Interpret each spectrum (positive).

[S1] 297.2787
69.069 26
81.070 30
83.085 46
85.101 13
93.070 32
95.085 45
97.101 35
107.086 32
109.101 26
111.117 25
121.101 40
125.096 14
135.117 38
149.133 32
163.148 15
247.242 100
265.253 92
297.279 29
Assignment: Ion C19H37O2+, likely [M+H]+ of C19H36O2; structure open. Confidence 0.83. It comes off at 1154 s.
Assigned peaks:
- 297.279 precursor
- 265.253 C18H33O+ (CH4O lost)
- 247.242 C18H31+ (CH6O2 lost)
- 163.148 C12H19+
- 149.133 C11H17+
- 135.117 C10H15+
- 125.096 C8H13O+
- 121.101 C9H13+
- 111.117 C8H15+
- 109.101 C8H13+
- 107.086 C8H11+
- 97.101 C7H13+
- 95.085 C7H11+
- 93.070 C7H9+
- 85.101 C6H13+
- 83.085 C6H11+
- 81.070 C6H9+
- 69.069 C5H9+

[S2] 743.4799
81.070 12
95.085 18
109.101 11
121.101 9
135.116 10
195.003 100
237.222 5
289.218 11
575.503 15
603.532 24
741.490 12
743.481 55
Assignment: Best ion formula, uncertain: C38H73NaO10P+. Confidence 0.68. It comes off at 1161 s.
Assigned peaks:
- 743.481 precursor
- 603.532 C37H72NaO4+
- 575.503 C37H67O4+
- 237.222 C16H29O+
- 195.003 C3H9NaO6P+
- 135.116 C10H15+
- 121.101 C9H13+
- 109.101 C8H13+
- 95.085 C7H11+
- 81.070 C6H9+

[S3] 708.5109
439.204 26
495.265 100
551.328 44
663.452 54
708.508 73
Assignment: Best ion formula, uncertain: C49H67NNaO+. Confidence 0.87. It comes off at 1395 s.
Assigned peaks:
- 708.508 precursor
- 663.452 C47H60NaO+ (C2H7N lost)
- 551.328 C39H44NaO+
- 495.265 C35H36NaO+
- 439.204 C31H28NaO+

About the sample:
Species: Vibrio
Instrument: impact II
Preparation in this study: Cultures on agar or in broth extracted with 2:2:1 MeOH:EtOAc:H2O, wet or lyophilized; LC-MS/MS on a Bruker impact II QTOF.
Sample metadata: strain: Of7-H2; extract: Lyophilized; medium: agar
Project: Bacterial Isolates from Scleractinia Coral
